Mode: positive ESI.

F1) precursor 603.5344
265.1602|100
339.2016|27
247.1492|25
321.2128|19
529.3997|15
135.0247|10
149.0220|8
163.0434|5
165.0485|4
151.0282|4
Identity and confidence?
Tentative composition C39H71O4+. A better scan would help confirm this. Retention 1676 s.

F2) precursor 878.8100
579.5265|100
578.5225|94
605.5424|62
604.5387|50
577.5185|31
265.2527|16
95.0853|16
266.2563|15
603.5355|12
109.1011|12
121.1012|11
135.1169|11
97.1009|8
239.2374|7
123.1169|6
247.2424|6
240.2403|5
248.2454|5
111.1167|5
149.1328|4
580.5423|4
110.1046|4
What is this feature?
Tentative composition C55H106NO6+. What was isolated is the M+2 isotope of that ion. Retention 1682 s.

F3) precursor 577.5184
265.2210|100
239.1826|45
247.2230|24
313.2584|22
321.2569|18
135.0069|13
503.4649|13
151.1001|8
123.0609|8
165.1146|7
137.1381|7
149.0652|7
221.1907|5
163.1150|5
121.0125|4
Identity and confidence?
Composition C37H69O4+; not identified further. A better scan would help confirm this. Much of the strong signal is not assigned to this ion. Retention 1675 s.

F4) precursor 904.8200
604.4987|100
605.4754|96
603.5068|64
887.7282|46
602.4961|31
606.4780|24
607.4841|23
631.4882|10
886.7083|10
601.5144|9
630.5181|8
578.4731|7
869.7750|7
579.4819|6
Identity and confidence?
Tentative composition C57H108NO6+. What was isolated is the M+2 isotope of that ion. Retention 1684 s.

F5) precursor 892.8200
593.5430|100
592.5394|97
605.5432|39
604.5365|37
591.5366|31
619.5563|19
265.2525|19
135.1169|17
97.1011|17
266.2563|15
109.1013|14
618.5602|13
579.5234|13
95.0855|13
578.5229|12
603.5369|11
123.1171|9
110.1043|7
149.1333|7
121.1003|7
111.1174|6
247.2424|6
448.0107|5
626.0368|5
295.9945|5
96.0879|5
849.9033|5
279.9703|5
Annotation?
Small ions: 135.1169 C10H15+, 123.1171 C9H15+, 111.1174 C8H15+, 109.1013 C8H13+, 97.1011 C7H13+, 95.0855 C7H11+. Retention 1689 s.

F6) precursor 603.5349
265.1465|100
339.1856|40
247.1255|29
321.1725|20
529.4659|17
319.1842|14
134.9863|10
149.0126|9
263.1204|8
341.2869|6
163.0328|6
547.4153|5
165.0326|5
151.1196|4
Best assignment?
Tentative composition C39H71O4+. Much of the strong signal is not assigned to this ion. Retention 1685 s.

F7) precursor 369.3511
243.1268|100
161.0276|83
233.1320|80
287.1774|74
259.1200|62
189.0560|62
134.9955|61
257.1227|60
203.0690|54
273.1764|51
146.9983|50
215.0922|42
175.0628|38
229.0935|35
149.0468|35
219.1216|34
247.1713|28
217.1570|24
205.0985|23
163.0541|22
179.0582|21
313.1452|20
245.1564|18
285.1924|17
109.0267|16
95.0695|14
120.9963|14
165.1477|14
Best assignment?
Composition C27H45+; not identified further. A better scan would help confirm this. Much of the strong signal is not assigned to this ion. Retention 1680 s.

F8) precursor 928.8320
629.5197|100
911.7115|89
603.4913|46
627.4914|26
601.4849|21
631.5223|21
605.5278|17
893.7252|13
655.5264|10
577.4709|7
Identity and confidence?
Composition C59H110NO6+; not identified further. A better scan would help confirm this. Retention 1683 s.

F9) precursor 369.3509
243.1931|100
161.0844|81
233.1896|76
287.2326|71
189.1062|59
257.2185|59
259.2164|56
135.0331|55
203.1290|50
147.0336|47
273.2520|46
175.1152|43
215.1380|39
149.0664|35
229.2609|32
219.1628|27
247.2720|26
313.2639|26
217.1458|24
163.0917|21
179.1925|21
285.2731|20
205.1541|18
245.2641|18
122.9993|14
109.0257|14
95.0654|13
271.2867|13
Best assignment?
Composition C27H45+; not identified further. A better scan would help confirm this. Much of the strong signal is not assigned to this ion. Retention 1699 s.

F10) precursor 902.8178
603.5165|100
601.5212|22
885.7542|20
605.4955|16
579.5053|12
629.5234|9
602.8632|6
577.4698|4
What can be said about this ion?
Composition C57H108NO6+; not identified further. A better scan would help confirm this. Retention 1698 s.

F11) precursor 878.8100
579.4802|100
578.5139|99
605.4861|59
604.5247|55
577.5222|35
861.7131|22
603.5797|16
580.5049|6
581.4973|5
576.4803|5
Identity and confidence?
Tentative composition C55H106NO6+. What was isolated is the M+2 isotope of that ion. Retention 1682 s.

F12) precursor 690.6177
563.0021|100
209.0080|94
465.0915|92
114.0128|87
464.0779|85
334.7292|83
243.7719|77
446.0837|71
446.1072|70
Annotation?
Tentative composition C47H80NO2+. A better scan would help confirm this. Retention 1681 s.

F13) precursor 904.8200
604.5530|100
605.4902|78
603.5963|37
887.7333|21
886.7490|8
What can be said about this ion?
Tentative composition C57H108NO6+. What was isolated is the M+2 isotope of that ion. Estimated probability 0.74. Retention 1676 s.

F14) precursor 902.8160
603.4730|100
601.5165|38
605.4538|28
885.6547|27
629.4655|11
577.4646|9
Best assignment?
Tentative composition C57H108NO6+. Much of the strong signal is not assigned to this ion. Retention 1686 s.

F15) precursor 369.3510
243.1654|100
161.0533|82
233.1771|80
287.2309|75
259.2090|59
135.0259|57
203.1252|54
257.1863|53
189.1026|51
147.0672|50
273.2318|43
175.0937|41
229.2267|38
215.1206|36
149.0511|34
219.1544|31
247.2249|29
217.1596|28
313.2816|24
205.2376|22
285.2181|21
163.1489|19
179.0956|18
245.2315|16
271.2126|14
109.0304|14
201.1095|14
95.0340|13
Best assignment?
Composition C27H45+; not identified further. A better scan would help confirm this. Much of the strong signal is not assigned to this ion. Retention 1689 s.

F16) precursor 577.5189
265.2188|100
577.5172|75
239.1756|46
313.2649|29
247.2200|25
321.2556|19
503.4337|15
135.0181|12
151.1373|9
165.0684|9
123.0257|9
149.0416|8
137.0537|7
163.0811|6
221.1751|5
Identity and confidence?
Tentative composition C37H69O4+. A better scan would help confirm this. Retention 1685 s.

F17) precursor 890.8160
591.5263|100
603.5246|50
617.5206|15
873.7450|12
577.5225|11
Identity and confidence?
Composition C56H108NO6+; not identified further. Retention 1687 s.

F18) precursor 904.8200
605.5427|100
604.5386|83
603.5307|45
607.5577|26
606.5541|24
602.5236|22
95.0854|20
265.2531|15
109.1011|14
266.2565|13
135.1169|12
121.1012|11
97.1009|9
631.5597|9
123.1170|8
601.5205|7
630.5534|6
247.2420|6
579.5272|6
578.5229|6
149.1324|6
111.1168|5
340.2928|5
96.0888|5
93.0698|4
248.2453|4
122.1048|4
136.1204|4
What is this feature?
Tentative composition C57H108NO6+. What was isolated is the M+2 isotope of that ion. Retention 1684 s.

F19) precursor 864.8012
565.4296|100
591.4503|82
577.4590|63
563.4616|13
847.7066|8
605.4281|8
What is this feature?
Tentative composition C54H106NO6+. A better scan would help confirm this. Much of the strong signal is not assigned to this ion. Retention 1687 s.

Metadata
Organism: Homo sapiens
Instrument: LTQ Velos ETD
Method: LC-MS/MS lipidomics, positive mode
Material: blood plasma
Clinical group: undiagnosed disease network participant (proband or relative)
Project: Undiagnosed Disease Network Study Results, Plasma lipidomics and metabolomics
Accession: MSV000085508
